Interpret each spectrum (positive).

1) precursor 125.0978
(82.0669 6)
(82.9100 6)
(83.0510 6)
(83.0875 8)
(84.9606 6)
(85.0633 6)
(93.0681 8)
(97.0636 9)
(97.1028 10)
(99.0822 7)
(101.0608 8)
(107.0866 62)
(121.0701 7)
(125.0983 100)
Neutral losses: H2O to 107.0866, CO to 97.1028, C2H2O to 83.0875. Retention time: 1.0 min.

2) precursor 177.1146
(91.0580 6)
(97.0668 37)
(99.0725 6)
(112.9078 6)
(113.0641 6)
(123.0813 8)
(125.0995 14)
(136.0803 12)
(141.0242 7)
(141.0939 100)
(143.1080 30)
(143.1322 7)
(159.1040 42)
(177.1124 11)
Neutral losses: H2O to 159.1040, 2 H2O to 141.0939. Retention time: 0.9 min.

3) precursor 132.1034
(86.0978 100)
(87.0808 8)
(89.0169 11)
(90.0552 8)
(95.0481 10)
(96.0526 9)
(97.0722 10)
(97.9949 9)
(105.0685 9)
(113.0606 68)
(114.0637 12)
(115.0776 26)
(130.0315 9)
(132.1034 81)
Neutral losses: CH2O2 to 86.0978. Small ions: 90.0552 C3H8NO2+, 87.0808 C5H11O+. Retention time: 1.0 min.

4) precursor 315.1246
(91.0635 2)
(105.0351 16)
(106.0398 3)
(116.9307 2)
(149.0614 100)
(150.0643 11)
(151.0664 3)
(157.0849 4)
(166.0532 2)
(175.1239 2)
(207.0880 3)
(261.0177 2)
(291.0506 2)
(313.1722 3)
Best ion formula, uncertain: C18H19O5+. A better scan would help confirm this. Much of the strong signal is not assigned to this ion. Retention time: 0.8 min.

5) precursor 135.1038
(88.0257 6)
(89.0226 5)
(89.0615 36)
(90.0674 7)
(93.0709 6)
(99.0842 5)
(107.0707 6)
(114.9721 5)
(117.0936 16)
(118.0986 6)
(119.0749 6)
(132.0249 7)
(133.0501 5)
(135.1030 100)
Neutral losses: H2O to 117.0936, C2H4 to 107.0707, C2H6O to 89.0615. Small ions: 107.0707 C4H11O3+. Retention time: 0.8 min.

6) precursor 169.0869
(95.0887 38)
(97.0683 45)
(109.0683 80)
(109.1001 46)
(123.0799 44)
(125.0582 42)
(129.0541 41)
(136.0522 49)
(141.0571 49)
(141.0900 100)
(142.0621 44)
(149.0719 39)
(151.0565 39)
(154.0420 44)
Best ion formula, uncertain: C9H13O3+. Retention time: 1.0 min.

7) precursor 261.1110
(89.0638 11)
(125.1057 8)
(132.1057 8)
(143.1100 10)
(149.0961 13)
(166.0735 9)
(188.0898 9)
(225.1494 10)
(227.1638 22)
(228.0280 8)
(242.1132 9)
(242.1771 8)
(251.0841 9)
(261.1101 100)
Best ion formula, uncertain: C13H18NaO4+. This ion alone may not settle the call. Retention time: 0.9 min.

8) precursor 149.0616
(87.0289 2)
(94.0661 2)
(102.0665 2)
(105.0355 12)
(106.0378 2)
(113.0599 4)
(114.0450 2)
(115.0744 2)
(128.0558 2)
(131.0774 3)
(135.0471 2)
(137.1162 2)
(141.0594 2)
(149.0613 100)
Neutral losses: H2S to 115.0744. Retention time: 0.9 min.

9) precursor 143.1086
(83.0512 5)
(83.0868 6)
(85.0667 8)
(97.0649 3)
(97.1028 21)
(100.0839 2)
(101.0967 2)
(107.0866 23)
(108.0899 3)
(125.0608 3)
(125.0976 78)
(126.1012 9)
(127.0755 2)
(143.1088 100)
Neutral losses: H2O to 125.0976, 2 H2O to 107.0866, CH2O2 to 97.1028. Retention time: 0.9 min.

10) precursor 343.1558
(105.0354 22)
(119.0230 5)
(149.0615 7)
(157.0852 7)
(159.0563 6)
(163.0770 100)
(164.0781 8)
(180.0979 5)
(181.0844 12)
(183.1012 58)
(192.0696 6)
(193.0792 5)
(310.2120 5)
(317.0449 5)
Best ion formula, uncertain: C20H23O5+. Retention time: 1.0 min.

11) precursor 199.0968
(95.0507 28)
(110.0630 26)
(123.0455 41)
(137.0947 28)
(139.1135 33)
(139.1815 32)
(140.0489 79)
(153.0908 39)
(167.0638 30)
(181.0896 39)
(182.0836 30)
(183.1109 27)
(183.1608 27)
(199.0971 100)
Best ion formula, uncertain: C10H15O4+. Much of the strong signal is not assigned to this ion. Retention time: 0.9 min.

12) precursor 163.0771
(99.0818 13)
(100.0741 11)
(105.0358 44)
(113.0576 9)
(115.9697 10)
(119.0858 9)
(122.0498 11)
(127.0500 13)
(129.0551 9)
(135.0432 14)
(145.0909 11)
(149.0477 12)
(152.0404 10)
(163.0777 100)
Neutral losses: CO2 to 119.0858. Small ions: 119.0858 C9H11+. Retention time: 0.9 min.

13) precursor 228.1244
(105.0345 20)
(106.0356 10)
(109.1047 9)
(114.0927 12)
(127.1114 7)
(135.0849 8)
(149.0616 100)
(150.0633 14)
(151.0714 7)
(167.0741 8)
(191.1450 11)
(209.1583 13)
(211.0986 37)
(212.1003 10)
Best ion formula, uncertain: C11H18NO4+. A better scan would help confirm this. Much of the strong signal is not assigned to this ion. Retention time: 1.1 min.

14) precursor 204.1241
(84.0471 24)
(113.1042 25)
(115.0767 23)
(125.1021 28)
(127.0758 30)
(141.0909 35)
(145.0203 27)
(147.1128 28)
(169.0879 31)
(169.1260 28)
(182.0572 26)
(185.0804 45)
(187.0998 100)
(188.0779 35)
Best ion formula, uncertain: C9H18NO4+. A better scan would help confirm this. Much of the strong signal is not assigned to this ion. Retention time: 1.0 min.

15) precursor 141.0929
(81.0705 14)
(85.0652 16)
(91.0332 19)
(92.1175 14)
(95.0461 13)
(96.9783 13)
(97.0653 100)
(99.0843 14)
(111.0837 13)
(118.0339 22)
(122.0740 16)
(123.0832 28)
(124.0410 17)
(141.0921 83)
Neutral losses: C2H4O2 to 81.0705. Small ions: 97.0653 C6H9O+, 85.0652 C5H9O+, 81.0705 C6H9+. Retention time: 0.8 min.

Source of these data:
Organism or sample type: Homo sapiens
Acquired on: maXis
Preparation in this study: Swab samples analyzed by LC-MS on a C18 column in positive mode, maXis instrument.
Sample: method: C18 column, positive mode, maXis; material: skin swab, navel
Dataset: Surferbiome London
